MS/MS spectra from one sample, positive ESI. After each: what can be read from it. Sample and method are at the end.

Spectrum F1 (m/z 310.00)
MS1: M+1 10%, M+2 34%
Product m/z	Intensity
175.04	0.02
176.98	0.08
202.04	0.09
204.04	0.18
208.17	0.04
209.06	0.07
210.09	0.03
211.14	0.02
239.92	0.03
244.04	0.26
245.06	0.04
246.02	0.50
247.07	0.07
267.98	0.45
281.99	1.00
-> Likely inorganic or metal-containing ion. A better scan would help confirm this. Estimated probability 0.78. Eluted at 2.4 min. Collision energy 35.

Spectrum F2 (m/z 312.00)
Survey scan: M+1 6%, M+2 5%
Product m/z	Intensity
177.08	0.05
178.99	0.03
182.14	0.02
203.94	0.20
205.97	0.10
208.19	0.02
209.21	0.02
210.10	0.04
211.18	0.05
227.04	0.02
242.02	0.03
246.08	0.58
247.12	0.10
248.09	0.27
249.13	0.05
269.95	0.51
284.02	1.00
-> Likely inorganic or metal-containing ion. A better scan would help confirm this. Estimated probability 0.78. Eluted at 2.4 min. Collision energy 35.

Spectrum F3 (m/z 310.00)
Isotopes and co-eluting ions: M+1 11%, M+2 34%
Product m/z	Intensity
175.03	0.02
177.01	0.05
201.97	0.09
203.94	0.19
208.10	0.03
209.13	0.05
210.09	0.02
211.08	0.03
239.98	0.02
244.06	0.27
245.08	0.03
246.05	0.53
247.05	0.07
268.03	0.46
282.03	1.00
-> Likely inorganic or metal-containing ion. A better scan would help confirm this. Estimated probability 0.78. Eluted at 2.4 min. Collision energy 35.

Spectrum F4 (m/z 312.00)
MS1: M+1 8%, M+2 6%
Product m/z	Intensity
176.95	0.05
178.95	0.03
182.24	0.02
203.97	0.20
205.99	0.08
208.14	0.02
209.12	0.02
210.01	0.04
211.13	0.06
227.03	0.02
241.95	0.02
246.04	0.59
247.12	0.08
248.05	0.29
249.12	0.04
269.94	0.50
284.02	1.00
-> Likely inorganic or metal-containing ion. A better scan would help confirm this. Estimated probability 0.78. Eluted at 2.4 min. Collision energy 35.

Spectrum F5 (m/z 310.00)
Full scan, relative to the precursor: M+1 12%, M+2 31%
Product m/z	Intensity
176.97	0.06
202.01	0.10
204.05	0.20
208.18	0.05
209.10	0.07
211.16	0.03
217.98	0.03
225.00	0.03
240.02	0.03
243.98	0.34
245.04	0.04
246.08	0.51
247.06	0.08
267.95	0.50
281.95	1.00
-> Likely inorganic or metal-containing ion. A better scan would help confirm this. Estimated probability 0.78. Eluted at 2.4 min. Collision energy 35.

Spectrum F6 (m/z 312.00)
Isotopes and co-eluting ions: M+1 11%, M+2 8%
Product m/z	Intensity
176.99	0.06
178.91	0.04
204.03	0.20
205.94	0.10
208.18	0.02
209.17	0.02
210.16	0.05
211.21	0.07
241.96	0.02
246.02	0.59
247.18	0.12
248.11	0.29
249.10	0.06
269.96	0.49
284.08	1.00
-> Likely inorganic or metal-containing ion. A better scan would help confirm this. Estimated probability 0.78. Eluted at 2.4 min. Collision energy 35.

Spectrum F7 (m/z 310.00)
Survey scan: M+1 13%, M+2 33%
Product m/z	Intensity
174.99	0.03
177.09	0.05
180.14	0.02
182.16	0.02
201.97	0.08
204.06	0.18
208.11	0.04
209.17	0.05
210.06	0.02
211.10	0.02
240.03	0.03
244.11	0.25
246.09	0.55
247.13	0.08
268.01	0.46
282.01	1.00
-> Likely inorganic or metal-containing ion. A better scan would help confirm this. Estimated probability 0.78. Eluted at 2.4 min. Collision energy 35.

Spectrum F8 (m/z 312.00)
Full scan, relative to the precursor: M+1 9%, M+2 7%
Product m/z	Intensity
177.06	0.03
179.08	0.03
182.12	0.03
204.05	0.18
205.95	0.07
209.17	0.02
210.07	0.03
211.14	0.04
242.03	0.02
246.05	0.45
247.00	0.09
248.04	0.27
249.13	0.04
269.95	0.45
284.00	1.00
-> Likely inorganic or metal-containing ion. A better scan would help confirm this. Estimated probability 0.78. Eluted at 2.4 min. Collision energy 35.

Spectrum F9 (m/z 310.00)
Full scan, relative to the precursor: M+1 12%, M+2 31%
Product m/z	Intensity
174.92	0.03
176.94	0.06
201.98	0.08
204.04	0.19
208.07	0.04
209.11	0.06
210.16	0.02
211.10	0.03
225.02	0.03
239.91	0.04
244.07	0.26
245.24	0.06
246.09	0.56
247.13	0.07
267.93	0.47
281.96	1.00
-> Likely inorganic or metal-containing ion. A better scan would help confirm this. Estimated probability 0.78. Eluted at 2.5 min. Collision energy 35.

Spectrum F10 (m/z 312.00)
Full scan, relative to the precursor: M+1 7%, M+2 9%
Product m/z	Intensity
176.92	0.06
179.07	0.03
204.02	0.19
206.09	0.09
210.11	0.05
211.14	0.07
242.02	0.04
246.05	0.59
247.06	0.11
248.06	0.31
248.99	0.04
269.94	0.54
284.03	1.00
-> Likely inorganic or metal-containing ion. A better scan would help confirm this. Estimated probability 0.78. Eluted at 2.5 min. Collision energy 35.

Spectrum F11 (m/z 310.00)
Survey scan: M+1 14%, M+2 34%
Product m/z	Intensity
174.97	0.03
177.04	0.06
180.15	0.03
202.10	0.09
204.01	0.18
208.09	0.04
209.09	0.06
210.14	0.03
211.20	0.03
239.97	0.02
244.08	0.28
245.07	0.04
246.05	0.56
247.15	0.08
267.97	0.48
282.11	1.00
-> Likely inorganic or metal-containing ion. A better scan would help confirm this. Estimated probability 0.78. Eluted at 2.5 min. Collision energy 35.

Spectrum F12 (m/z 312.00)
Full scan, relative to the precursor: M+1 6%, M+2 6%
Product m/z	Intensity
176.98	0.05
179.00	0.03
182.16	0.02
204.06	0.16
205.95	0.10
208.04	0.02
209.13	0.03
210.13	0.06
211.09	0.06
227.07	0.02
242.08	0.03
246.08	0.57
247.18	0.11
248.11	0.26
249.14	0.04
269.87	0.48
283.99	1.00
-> Likely inorganic or metal-containing ion. A better scan would help confirm this. Estimated probability 0.78. Eluted at 2.5 min. Collision energy 35.

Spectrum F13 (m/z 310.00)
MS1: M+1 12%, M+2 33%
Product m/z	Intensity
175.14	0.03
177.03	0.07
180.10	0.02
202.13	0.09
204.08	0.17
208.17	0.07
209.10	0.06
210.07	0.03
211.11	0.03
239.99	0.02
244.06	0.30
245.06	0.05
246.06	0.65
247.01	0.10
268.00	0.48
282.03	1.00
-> Likely inorganic or metal-containing ion. A better scan would help confirm this. Estimated probability 0.78. Eluted at 2.5 min. Collision energy 35.

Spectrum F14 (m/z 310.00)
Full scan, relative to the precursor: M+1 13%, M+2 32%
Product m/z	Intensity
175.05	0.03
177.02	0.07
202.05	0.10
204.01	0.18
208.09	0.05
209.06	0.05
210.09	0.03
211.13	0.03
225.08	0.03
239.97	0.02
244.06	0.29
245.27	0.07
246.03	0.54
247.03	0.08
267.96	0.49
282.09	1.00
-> Likely inorganic or metal-containing ion. A better scan would help confirm this. Estimated probability 0.78. Eluted at 2.5 min. Collision energy 35.

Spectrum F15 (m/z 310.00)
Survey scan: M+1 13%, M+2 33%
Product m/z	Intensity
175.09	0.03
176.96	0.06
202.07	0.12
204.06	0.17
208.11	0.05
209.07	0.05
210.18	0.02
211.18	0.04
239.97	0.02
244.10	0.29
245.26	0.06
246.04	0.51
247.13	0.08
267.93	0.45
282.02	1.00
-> Likely inorganic or metal-containing ion. A better scan would help confirm this. Estimated probability 0.78. Eluted at 2.6 min. Collision energy 35.

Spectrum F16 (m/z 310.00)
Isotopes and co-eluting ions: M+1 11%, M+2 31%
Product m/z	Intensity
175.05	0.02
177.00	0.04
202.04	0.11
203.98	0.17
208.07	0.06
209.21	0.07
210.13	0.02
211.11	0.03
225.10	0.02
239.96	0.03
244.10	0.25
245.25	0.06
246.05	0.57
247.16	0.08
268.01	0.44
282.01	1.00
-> Likely inorganic or metal-containing ion. A better scan would help confirm this. Estimated probability 0.78. Eluted at 2.6 min. Collision energy 35.

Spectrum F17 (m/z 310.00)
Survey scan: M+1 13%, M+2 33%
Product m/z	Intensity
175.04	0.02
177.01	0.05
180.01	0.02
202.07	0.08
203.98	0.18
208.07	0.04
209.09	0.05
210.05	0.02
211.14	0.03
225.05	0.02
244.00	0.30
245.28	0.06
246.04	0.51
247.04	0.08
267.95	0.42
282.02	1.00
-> Likely inorganic or metal-containing ion. A better scan would help confirm this. Estimated probability 0.78. Eluted at 2.6 min. Collision energy 35.

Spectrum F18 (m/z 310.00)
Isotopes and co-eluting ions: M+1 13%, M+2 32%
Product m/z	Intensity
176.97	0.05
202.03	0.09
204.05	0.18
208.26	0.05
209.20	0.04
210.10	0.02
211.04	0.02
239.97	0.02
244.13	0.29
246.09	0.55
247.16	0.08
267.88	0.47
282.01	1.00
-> Likely inorganic or metal-containing ion. A better scan would help confirm this. Estimated probability 0.78. Eluted at 2.7 min. Collision energy 35.

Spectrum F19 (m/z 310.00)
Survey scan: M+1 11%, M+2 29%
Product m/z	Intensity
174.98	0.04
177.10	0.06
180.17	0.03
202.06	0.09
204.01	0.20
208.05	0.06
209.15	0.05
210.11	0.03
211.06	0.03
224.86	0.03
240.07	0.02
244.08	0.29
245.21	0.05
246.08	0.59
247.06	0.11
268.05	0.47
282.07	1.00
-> Likely inorganic or metal-containing ion. A better scan would help confirm this. Estimated probability 0.78. Eluted at 2.7 min. Collision energy 35.

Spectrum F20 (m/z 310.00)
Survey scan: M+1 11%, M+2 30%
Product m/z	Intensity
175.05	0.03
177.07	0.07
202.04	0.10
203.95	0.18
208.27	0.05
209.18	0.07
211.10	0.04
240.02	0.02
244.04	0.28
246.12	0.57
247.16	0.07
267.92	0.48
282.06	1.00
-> Likely inorganic or metal-containing ion. A better scan would help confirm this. Estimated probability 0.78. Eluted at 2.7 min. Collision energy 35.

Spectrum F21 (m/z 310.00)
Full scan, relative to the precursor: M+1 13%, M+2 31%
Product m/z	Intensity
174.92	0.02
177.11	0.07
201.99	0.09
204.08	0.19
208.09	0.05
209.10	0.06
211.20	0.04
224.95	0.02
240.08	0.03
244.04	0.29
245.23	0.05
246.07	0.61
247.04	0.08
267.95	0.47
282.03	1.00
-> Likely inorganic or metal-containing ion. A better scan would help confirm this. Estimated probability 0.78. Eluted at 2.7 min. Collision energy 35.

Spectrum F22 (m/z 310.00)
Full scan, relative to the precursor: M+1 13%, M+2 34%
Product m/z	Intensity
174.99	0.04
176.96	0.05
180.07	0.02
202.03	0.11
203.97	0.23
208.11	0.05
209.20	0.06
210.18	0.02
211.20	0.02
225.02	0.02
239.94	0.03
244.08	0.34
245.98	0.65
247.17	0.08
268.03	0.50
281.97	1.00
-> Likely inorganic or metal-containing ion. A better scan would help confirm this. Estimated probability 0.78. Eluted at 2.8 min. Collision energy 35.

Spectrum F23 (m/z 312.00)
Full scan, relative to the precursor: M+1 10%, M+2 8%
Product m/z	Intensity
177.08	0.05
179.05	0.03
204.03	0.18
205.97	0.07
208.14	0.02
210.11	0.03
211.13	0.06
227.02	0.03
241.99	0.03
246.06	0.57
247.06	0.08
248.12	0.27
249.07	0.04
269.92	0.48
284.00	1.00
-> Likely inorganic or metal-containing ion. A better scan would help confirm this. Estimated probability 0.78. Eluted at 2.8 min. Collision energy 35.

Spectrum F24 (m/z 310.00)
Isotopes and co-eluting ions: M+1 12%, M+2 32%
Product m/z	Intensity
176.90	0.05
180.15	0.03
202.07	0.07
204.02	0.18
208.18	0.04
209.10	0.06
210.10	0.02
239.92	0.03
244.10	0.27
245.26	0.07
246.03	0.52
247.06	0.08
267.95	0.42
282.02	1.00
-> Likely inorganic or metal-containing ion. A better scan would help confirm this. Estimated probability 0.78. Eluted at 2.8 min. Collision energy 35.

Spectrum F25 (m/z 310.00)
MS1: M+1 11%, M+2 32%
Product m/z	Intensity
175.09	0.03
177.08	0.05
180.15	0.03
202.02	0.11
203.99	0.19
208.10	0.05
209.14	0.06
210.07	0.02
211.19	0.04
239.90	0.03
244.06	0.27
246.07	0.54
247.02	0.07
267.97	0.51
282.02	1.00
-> Likely inorganic or metal-containing ion. A better scan would help confirm this. Estimated probability 0.78. Eluted at 2.9 min. Collision energy 35.

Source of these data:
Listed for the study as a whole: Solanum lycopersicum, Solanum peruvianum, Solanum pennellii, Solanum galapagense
Mass spectrometer: LTQ-FT (Thermo Fisher Scientific)
Run details: organism: Solanum pennellii; cultivar: LA0716; tissue: fruit
Project: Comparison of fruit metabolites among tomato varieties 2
